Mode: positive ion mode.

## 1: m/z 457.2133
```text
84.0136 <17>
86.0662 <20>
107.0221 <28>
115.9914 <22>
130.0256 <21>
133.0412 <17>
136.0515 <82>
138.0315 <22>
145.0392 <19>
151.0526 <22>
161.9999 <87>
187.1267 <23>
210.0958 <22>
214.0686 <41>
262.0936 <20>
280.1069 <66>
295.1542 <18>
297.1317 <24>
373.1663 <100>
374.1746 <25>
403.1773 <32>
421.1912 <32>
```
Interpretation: Precursor loses 2 H2O to 421.1912. It comes off at 111 s.

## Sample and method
Organism: Tricholoma pardinum
MS platform: impact HD
Study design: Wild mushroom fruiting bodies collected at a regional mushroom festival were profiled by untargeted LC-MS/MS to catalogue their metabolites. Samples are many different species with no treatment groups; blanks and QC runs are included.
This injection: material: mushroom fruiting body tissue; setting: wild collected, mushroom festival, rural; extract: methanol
Title: Mount Pisgah Mushrooms 2019 Samples
